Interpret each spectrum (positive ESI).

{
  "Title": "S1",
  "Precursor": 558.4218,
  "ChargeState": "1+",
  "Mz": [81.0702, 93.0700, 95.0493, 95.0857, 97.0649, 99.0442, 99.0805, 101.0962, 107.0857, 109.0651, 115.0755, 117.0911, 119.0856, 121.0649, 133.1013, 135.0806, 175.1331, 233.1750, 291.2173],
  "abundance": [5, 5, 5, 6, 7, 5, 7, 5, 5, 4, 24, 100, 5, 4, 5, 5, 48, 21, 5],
  "annotation": ["C6H9+", "C7H9+", "C6H7O+", "C7H11+", "C6H9O+", "C5H7O2+", "C6H11O+", "C6H13O+", "C8H11+", "C7H9O+", "C6H11O2+", "C6H13O2+", "C9H11+", "C8H9O+", "C10H13+", "C9H11O+", "C9H19O3+", "C12H25O4+", "C15H31O5+"]
}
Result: [M+NH4]+ of C27H56O10, probably PPG (9), CC(O)COC(C)COC(C)COC(C)COC(C)COC(C)COC(C)COC(C)COC(C)CO. RT = 8.7 min.
Ranked candidates for C27H56O10 [M+NH4]+: PPG (9), CC(O)COC(C)COC(C)COC(C)COC(C)COC(C)COC(C)COC(C)COC(C)CO 81% | something else 19%

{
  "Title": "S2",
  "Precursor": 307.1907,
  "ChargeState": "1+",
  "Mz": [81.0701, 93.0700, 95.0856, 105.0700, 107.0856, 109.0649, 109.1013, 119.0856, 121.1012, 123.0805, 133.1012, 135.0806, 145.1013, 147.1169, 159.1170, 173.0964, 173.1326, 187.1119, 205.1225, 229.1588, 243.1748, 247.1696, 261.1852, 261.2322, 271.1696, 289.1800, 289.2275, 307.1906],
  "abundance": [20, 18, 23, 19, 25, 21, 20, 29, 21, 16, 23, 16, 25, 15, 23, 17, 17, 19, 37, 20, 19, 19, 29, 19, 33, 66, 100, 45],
  "annotation": ["C6H9+", "C7H9+", "C7H11+", "C8H9+", "C8H11+", "C7H9O+", "C8H13+", "C9H11+", "C9H13+", "C8H11O+", "C10H13+", "C9H11O+", "C11H13+", "C11H15+", "C12H15+", "C12H13O+", "C13H17+", "C13H15O+", "C13H17O2+", "C16H21O+ loss of C2H6O3", "C17H23O+ loss of CH2O2 + H2O", "C16H23O2+ loss of C2H4O2", "C17H25O2+ loss of CH2O2", "", "C18H23O2+ loss of 2 H2O", "C18H25O3+ loss of H2O", "", "C18H27O4+ (precursor)"]
}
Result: Ion formula C18H27O4+; adduct and structure open. RT = 8.8 min

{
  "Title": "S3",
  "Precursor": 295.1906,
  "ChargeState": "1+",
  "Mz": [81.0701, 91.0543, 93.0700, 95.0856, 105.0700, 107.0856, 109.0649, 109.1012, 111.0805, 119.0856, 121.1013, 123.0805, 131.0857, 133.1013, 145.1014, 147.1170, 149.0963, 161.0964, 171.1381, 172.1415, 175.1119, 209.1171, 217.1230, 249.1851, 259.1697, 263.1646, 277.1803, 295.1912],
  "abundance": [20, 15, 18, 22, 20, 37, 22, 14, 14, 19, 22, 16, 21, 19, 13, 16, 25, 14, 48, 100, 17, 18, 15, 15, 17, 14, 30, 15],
  "annotation": ["C6H9+", "C7H7+", "C7H9+", "C7H11+", "C8H9+", "C8H11+", "C7H9O+", "C8H13+", "C7H11O+", "C9H11+", "C9H13+", "C8H11O+", "C10H11+", "C10H13+", "C11H13+", "C11H15+", "C10H13O+", "C11H13O+", "C10H19O2+", "", "C12H15O+", "C12H17O3+ loss of C5H10O", "C14H17O2+ loss of C3H10O2", "C16H25O2+ loss of CH2O2", "C17H23O2+ loss of 2 H2O", "C16H23O3+ loss of CH4O", "C17H25O3+ loss of H2O", "C17H27O4+ (precursor)"]
}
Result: Ion formula C17H27O4+; adduct and structure open. RT = 8.9 min

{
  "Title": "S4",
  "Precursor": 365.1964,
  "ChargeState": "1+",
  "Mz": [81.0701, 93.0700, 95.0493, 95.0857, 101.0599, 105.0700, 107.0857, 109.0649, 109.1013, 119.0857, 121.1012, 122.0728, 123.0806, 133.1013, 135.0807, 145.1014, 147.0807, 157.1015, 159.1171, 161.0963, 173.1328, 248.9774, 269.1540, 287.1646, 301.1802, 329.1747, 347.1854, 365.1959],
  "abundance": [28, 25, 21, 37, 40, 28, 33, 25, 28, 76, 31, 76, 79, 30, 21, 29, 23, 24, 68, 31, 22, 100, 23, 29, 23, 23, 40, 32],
  "annotation": ["C6H9+", "C7H9+", "C6H7O+", "C7H11+", "C5H9O2+", "C8H9+", "C8H11+", "C7H9O+", "C8H13+", "C9H11+", "C9H13+", "C8H10O+•", "C8H11O+", "C10H13+", "C9H11O+", "C11H13+", "C10H11O+", "C12H13+", "C12H15+", "C11H13O+", "C13H17+", "", "C18H21O2+ loss of C2H8O4", "C18H23O3+ loss of C2H6O3", "C19H25O3+ loss of CH2O2 + H2O", "C20H25O4+ loss of 2 H2O", "C20H27O5+ loss of H2O", "C20H29O6+ (precursor)"]
}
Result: Likely formula C20H28O6 ([M+H]+, ion C20H29O6+). RT = 8.9 min

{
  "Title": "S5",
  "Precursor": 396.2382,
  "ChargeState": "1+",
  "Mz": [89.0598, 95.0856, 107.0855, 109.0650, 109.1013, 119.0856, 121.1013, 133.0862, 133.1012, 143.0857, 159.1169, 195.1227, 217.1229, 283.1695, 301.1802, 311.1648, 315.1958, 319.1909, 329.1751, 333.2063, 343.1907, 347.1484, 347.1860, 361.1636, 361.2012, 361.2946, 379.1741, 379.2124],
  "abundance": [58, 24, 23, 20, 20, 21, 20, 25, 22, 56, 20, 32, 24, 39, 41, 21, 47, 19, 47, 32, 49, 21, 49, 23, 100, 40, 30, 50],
  "annotation": ["", "C7H11+", "C8H11+", "C7H9O+", "C8H13+", "C9H11+", "C9H13+", "", "C10H13+", "C11H11+", "C12H15+", "C8H19O5+", "C14H17O2+", "C19H23O2+", "C19H25O3+ loss of C2H9NO3", "C20H23O3+ loss of CH11NO3", "C20H27O3+ loss of CH7NO3", "C19H27O4+ loss of C2H7NO2", "C20H25O4+ loss of CH9NO2", "C20H29O4+ loss of CH5NO2", "C21H27O4+ loss of 2 H2O + NH3", "", "C20H27O5+ loss of CH7NO", "", "C21H29O5+ loss of H2O + NH3", "", "", "C21H31O6+ loss of NH3"]
}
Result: Likely formula C21H30O6 ([M+NH4]+, ion C21H34NO6+). RT = 9.0 min

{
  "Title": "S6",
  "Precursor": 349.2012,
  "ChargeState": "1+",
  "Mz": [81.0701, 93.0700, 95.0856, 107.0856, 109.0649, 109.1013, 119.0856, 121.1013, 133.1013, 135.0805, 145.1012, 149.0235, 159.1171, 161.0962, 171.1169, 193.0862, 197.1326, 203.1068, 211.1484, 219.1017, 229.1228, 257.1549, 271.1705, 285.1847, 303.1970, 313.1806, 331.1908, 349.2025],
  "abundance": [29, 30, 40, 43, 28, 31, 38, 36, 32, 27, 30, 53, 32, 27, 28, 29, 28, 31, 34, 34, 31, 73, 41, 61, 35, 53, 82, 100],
  "annotation": ["C6H9+", "C7H9+", "C7H11+", "C8H11+", "C7H9O+", "C8H13+", "C9H11+", "C9H13+", "C10H13+", "C9H11O+", "C11H13+", "C8H5O3+", "C12H15+", "C11H13O+", "C13H15+", "C11H13O3+", "C15H17+", "C13H15O2+", "C16H19+", "C13H15O3+", "C15H17O2+", "", "", "C19H25O2+ loss of CH2O2 + H2O", "", "C20H25O3+ loss of 2 H2O", "C20H27O4+ loss of H2O", "C20H29O5+ (precursor)"]
}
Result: Likely formula C20H28O5 ([M+H]+, ion C20H29O5+). RT = 9.0 min

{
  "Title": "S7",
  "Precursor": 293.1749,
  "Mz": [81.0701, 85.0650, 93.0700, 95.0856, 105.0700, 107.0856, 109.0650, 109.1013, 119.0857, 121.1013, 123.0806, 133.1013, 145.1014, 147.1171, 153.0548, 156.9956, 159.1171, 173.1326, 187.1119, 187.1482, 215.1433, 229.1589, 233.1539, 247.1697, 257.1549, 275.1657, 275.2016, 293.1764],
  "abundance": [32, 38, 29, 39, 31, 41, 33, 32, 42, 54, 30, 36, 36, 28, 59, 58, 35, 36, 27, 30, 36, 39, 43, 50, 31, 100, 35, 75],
  "annotation": ["C6H9+", "C5H9O+", "C7H9+", "C7H11+", "C8H9+", "C8H11+", "C7H9O+", "C8H13+", "C9H11+", "C9H13+", "C8H11O+", "C10H13+", "C11H13+", "C11H15+", "C8H9O3+", "", "C12H15+", "C13H17+", "C13H15O+", "C14H19+", "C15H19O+ loss of C2H6O3", "C16H21O+ loss of CH2O2 + H2O", "C15H21O2+ loss of C2H4O2", "C16H23O2+ loss of CH2O2", "", "", "", "C17H25O4+ (precursor)"]
}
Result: Ion formula C17H25O4+; adduct and structure open. RT = 9.0 min

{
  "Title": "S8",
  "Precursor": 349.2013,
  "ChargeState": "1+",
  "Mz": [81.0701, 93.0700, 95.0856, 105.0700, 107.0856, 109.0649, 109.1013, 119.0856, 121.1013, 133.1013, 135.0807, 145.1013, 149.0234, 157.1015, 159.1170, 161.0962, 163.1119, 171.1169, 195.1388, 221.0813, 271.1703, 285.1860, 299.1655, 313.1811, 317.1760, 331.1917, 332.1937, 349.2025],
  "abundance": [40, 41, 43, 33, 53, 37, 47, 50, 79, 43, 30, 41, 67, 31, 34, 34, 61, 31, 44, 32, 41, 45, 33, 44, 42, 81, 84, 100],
  "annotation": ["C6H9+", "C7H9+", "C7H11+", "C8H9+", "C8H11+", "C7H9O+", "C8H13+", "C9H11+", "C9H13+", "C10H13+", "C9H11O+", "C11H13+", "C8H5O3+", "C12H13+", "C12H15+", "C11H13O+", "C11H15O+", "C13H15+", "C12H19O2+", "C12H13O4+", "C18H23O2+ loss of C2H6O3", "C19H25O2+ loss of CH2O2 + H2O", "", "", "", "", "", "C20H29O5+ (precursor)"]
}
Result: Likely formula C20H28O5 ([M+H]+, ion C20H29O5+). RT = 9.1 min

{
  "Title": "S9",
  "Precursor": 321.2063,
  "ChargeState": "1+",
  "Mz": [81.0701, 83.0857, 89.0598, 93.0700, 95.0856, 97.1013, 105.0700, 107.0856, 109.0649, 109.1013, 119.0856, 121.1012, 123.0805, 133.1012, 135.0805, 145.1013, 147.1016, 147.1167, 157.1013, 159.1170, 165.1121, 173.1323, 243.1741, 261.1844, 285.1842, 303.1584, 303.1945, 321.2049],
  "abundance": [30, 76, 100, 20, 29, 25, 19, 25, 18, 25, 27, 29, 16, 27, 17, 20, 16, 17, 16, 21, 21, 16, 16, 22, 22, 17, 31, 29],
  "annotation": ["C6H9+", "C6H11+", "", "C7H9+", "C7H11+", "C7H13+", "C8H9+", "C8H11+", "C7H9O+", "C8H13+", "C9H11+", "C9H13+", "C8H11O+", "C10H13+", "C9H11O+", "C11H13+", "C7H15O3+", "C11H15+", "C12H13+", "C12H15+", "C7H17O4+", "C13H17+", "C17H23O+ loss of C2H6O3", "C17H25O2+ loss of C2H4O2", "C19H25O2+ loss of 2 H2O", "", "", "C19H29O4+ (precursor)"]
}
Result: Likely formula C19H28O4 ([M+H]+, ion C19H29O4+). RT = 9.2 min

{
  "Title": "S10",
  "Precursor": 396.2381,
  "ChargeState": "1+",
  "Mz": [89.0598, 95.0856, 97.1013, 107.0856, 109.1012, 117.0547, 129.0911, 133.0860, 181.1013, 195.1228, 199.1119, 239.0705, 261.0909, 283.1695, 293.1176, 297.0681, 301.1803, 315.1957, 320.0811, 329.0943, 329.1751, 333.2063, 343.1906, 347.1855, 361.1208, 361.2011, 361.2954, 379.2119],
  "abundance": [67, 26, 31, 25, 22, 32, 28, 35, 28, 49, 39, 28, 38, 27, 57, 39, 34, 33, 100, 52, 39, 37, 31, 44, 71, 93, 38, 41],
  "annotation": ["", "C7H11+", "C7H13+", "C8H11+", "C8H13+", "C5H9O3+", "C7H13O2+", "", "C14H13+", "C8H19O5+", "C14H15O+", "", "", "C19H23O2+", "", "", "C19H25O3+ loss of C2H9NO3", "C20H27O3+ loss of CH7NO3", "", "", "C20H25O4+ loss of CH9NO2", "C20H29O4+ loss of CH5NO2", "C21H27O4+ loss of 2 H2O + NH3", "C20H27O5+ loss of CH7NO", "", "C21H29O5+ loss of H2O + NH3", "", "C21H31O6+ loss of NH3"]
}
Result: Likely formula C21H30O6 ([M+NH4]+, ion C21H34NO6+). RT = 9.3 min

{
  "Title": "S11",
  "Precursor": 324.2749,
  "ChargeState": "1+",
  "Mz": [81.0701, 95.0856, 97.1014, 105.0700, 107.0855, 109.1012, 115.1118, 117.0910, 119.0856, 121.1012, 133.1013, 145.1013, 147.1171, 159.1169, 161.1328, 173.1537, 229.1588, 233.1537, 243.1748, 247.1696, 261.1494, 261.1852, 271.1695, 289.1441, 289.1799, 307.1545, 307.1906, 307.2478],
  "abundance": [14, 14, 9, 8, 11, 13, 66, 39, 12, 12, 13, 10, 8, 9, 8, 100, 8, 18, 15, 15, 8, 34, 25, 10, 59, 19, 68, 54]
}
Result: Neutral losses: NH3 to 307.2478. Fragments with one fitting formula: 121.1012 C9H13+, 119.0856 C9H11+, 117.0910 C6H13O2+, 115.1118 C7H15O+, 109.1012 C8H13+, 107.0855 C8H11+, 105.0700 C8H9+, 97.1014 C7H13+, 95.0856 C7H11+, 81.0701 C6H9+. RT = 9.3 min

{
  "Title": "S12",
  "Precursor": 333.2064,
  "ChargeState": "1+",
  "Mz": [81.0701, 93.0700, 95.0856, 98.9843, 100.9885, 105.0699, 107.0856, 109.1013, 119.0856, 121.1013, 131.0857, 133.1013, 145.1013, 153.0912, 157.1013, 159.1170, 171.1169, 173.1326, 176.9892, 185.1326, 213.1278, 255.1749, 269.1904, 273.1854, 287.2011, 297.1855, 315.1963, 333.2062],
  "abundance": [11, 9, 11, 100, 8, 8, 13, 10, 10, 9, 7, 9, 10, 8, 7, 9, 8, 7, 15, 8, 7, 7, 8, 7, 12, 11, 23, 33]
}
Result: Ion formula C20H29O4+; adduct and structure open. RT = 9.5 min

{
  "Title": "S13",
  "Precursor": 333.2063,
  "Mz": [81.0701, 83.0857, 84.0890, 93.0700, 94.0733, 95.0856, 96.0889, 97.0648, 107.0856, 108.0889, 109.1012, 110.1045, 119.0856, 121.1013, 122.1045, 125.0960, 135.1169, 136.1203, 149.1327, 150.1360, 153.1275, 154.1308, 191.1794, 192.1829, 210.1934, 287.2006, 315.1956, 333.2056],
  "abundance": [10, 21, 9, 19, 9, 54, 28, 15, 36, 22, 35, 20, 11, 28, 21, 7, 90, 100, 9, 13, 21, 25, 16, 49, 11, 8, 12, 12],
  "annotation": ["C6H9+", "C6H11+", "", "C7H9+", "", "C7H11+", "", "C6H9O+", "C8H11+", "", "C8H13+", "", "C9H11+", "C9H13+", "", "C8H13O+", "C10H15+", "", "C11H17+", "", "C10H17O+", "", "C14H23+", "", "", "C19H27O2+ loss of CH2O2", "C20H27O3+ loss of H2O", "C20H29O4+ (precursor)"]
}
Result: Likely formula C20H28O4 ([M+H]+, ion C20H29O4+). RT = 9.7 min

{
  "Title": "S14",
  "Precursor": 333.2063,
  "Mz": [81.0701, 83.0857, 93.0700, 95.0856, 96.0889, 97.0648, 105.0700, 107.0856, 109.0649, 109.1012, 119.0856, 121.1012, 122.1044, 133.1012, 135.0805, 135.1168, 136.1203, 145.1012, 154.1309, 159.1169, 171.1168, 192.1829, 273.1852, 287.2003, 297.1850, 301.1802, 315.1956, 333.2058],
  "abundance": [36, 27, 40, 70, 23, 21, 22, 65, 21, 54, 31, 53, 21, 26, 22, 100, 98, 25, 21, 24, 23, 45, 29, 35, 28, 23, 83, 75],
  "annotation": ["C6H9+", "C6H11+", "C7H9+", "C7H11+", "", "C6H9O+", "C8H9+", "C8H11+", "C7H9O+", "C8H13+", "C9H11+", "C9H13+", "", "C10H13+", "C9H11O+", "C10H15+", "", "C11H13+", "", "C12H15+", "C13H15+", "", "C18H25O2+ loss of C2H4O2", "C19H27O2+ loss of CH2O2", "C20H25O2+ loss of 2 H2O", "C19H25O3+ loss of CH4O", "C20H27O3+ loss of H2O", "C20H29O4+ (precursor)"]
}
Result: Likely formula C20H28O4 ([M+H]+, ion C20H29O4+). RT = 9.8 min

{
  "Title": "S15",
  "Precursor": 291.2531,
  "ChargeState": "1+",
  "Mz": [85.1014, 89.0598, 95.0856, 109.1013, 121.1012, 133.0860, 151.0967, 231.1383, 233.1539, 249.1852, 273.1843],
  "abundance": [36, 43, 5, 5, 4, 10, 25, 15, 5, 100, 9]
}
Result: Likely formula C16H34O4 ([M+H]+, ion C16H35O4+). RT = 10.2 min

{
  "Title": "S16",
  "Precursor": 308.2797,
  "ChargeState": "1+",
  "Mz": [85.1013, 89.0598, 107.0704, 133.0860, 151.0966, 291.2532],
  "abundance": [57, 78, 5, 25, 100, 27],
  "annotation": ["C6H13+", "", "C4H11O3+", "", "C6H15O4+", "C16H35O4+ loss of NH3"]
}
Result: [M+NH4]+ of C16H34O4; a weak lead is 2-[2-(2-decoxyethoxy)ethoxy]ethanol, CCCCCCCCCCOCCOCCOCCO or something close to it. Class: Organooxygen compounds. RT = 10.2 min.
Ranked candidates for C16H34O4 [M+NH4]+: 2-[2-(2-decoxyethoxy)ethoxy]ethanol, CCCCCCCCCCOCCOCCOCCO 56% | 2-[2-[2-(8-methylnonoxy)ethoxy]ethoxy]ethanol, CC(C)CCCCCCCOCCOCCOCCO 11% | something else 33%

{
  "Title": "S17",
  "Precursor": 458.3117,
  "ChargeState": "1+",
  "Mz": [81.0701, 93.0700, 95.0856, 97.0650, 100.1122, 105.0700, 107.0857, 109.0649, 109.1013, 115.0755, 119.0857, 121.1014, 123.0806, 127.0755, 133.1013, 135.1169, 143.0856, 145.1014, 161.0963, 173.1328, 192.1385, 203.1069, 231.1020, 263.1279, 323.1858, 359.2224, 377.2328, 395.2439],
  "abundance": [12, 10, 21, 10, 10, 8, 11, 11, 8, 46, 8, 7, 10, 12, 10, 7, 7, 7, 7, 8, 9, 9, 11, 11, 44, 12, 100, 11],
  "annotation": ["C6H9+", "C7H9+", "C7H11+", "C6H9O+", "C6H14N+", "C8H9+", "C8H11+", "C7H9O+", "C8H13+", "C6H11O2+", "C9H11+", "C9H13+", "C8H11O+", "C7H11O2+", "C10H13+", "C10H15+", "C11H11+", "C11H13+", "C11H13O+", "C13H17+", "C12H18NO+", "C13H15O2+", "C14H15O3+", "", "", "C22H31O4+ loss of C2H13NO3", "C22H33O5+ loss of C2H11NO2", "C22H35O6+ loss of C2H9NO"]
}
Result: Best ion formula, uncertain: C24H44NO7+. RT = 10.3 min

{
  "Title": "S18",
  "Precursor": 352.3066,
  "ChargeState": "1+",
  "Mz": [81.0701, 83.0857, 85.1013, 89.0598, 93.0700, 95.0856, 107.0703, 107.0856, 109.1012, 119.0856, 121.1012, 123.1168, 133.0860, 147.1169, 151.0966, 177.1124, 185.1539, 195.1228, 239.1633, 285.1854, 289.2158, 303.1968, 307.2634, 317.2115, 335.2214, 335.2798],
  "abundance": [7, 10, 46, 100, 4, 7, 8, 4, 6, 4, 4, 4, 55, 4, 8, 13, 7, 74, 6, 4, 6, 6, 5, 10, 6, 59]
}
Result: Neutral losses: NH3 to 335.2798. Fragments with one fitting formula: 151.0966 C6H15O4+, 133.0860 C6H13O3+, 109.1012 C8H13+, 107.0703 C4H11O3+, 95.0856 C7H11+, 89.0598 C4H9O2+, 85.1013 C6H13+, 83.0857 C6H11+, 81.0701 C6H9+. Often a marker: 133.0860 (polyethylene glycol unit), 89.0598 (polyethylene glycol unit); isomers are possible. RT = 10.3 min

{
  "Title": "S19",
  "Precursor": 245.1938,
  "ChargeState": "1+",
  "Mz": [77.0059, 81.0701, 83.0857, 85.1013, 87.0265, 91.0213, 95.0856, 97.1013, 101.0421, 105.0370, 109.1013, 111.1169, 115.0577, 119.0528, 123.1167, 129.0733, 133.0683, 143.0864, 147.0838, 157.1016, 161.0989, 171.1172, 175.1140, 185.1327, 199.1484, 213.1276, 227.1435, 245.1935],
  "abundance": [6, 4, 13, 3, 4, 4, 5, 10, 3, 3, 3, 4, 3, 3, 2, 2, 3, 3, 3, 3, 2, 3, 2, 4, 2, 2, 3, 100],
  "annotation": ["C2H5OS+", "C6H9+", "C6H11+", "C6H13+", "C4H7S+", "C3H7OS+", "C7H11+", "C7H13+", "C5H9S+", "C4H9OS+", "C8H13+", "C8H15+", "C6H11S+", "C5H11OS+", "C9H15+", "C7H13S+", "C6H13OS+", "", "C7H15OS+ loss of C7H14", "", "C8H17OS+ loss of C6H12", "", "", "", "", "", "", "C14H29OS+ (precursor)"]
}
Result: Likely formula C14H28OS ([M+H]+, ion C14H29OS+). RT = 10.3 min

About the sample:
Source given for the study: environmental samples
Acquired on: Q Exactive
Study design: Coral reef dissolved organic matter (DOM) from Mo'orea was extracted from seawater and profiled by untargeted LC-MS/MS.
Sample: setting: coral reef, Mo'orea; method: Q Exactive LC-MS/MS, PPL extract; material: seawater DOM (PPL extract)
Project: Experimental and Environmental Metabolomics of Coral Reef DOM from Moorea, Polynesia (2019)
